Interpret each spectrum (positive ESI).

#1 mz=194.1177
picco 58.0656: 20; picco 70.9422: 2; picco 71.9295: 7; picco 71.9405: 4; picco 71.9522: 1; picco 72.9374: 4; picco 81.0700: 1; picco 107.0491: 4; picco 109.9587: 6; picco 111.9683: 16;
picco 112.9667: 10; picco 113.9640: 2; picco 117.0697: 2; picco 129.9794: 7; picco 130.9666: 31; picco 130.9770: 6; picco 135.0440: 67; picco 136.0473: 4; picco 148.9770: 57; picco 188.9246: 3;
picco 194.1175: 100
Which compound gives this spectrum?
[M]+ of C11H16NO2; best candidate, uncertain: (4-carboxyphenyl)methyl-trimethylazanium, C[N+](C)(C)Cc1ccc(C(=O)O)cc1. Retention 7.6 min.

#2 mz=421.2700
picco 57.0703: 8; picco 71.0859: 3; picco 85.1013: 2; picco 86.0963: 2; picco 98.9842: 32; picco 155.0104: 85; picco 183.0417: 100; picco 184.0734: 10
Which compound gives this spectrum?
Tentative composition C21H42O6P+. Retention 7.6 min.
Assigned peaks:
- 183.0417 C5H12O5P+
- 155.0104 C3H8O5P+
- 98.9842 H4O4P+
- 57.0703 C4H9+

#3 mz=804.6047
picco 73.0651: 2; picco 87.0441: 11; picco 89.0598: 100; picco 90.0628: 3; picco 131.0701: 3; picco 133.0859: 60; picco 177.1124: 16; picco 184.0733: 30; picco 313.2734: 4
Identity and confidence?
Fragments with one fitting formula: 133.0859 C6H13O3+, 89.0598 C4H9O2+, 87.0441 C4H7O2+. No confident formula. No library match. Retention 7.6 min.

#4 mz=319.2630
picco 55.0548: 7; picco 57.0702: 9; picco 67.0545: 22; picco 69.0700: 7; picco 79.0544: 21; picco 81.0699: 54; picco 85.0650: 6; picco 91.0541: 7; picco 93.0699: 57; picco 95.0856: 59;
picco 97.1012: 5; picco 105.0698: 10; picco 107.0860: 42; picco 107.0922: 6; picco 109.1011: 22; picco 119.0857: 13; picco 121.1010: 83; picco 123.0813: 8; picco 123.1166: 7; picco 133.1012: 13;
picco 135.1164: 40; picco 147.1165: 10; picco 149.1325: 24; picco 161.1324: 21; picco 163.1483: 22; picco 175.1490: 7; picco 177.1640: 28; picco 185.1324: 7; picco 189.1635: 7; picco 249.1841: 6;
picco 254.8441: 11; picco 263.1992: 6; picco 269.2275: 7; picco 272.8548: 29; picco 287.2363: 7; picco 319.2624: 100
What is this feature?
Tentatively the lipid FA 20:3;O methyl ester (C21H36O3, [M+H-H2O]+). Retention 7.6 min.
Assigned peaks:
- 319.2624 C21H35O2+ (precursor)
- 287.2363 C20H31O+
- 269.2275 C20H29+
- 249.1841 C16H25O2+
- 189.1635 C14H21+
- 177.1640 C13H21+
- 175.1490 C13H19+
- 163.1483 C12H19+
- 161.1324 C12H17+
- 149.1325 C11H17+
- 147.1165 C11H15+
- 135.1164 C10H15+
- 133.1012 C10H13+
- 123.1166 C9H15+
- 123.0813 C8H11O+
- 121.1010 C9H13+
- 119.0857 C9H11+
- 109.1011 C8H13+
- 107.0860 C8H11+
- 105.0698 C8H9+
- 97.1012 C7H13+
- 95.0856 C7H11+
- 93.0699 C7H9+
- 91.0541 C7H7+
- 85.0650 C5H9O+
- 81.0699 C6H9+
- 79.0544 C6H7+
- 69.0700 C5H9+
- 67.0545 C5H7+
- 57.0702 C4H9+
- 55.0548 C4H7+

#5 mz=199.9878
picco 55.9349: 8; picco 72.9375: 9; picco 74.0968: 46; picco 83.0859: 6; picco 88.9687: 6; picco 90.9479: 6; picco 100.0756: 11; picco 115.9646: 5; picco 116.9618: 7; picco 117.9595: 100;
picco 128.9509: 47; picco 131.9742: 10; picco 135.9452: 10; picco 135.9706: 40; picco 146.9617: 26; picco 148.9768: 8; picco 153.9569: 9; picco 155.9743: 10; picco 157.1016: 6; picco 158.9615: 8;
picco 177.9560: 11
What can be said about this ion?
Reads as inorganic or metal-containing ion. Retention 7.6 min.

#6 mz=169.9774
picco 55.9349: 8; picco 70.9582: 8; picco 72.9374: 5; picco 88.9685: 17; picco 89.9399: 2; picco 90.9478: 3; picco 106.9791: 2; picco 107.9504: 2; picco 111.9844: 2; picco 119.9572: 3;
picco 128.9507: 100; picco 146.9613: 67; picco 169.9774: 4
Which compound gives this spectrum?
Reads as inorganic or metal-containing ion. Retention 7.6 min.

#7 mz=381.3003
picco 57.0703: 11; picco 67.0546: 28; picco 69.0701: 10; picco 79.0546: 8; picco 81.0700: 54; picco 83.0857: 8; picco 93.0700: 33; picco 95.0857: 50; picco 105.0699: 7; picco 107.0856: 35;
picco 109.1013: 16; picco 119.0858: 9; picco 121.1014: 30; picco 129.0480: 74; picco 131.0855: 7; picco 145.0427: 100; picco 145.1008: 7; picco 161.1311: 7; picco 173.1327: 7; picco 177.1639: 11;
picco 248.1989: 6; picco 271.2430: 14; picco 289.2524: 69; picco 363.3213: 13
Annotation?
Tentative composition C23H41O4+. Retention 7.6 min.
Assigned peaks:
- 289.2524 C20H33O+
- 271.2430 C20H31+
- 177.1639 C13H21+
- 173.1327 C13H17+
- 145.1008 C11H13+
- 131.0855 C10H11+
- 121.1014 C9H13+
- 119.0858 C9H11+
- 109.1013 C8H13+
- 107.0856 C8H11+
- 105.0699 C8H9+
- 95.0857 C7H11+
- 93.0700 C7H9+
- 83.0857 C6H11+
- 81.0700 C6H9+
- 79.0546 C6H7+
- 69.0701 C5H9+
- 67.0546 C5H7+
- 57.0703 C4H9+

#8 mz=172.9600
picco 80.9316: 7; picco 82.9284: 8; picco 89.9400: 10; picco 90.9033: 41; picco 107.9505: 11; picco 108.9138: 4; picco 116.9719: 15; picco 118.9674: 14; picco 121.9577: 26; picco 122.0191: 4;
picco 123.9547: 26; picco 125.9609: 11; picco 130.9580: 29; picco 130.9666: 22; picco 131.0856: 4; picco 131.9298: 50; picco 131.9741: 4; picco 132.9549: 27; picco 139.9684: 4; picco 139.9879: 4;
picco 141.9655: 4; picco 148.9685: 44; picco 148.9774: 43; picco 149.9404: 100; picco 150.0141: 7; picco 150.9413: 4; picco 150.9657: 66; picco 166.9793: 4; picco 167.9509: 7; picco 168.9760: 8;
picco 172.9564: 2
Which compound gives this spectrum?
Reads as inorganic or metal-containing ion. Retention 7.6 min.

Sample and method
Sample origin: Mus musculus
Mass spectrometer: Q Exactive
Sample metadata: method: C18 reverse phase, positive ESI, Q Exactive; material: kidney; sex: female; extract: methanol-water (1:1)
Study: ABX 3D Mouse Plates 17-21
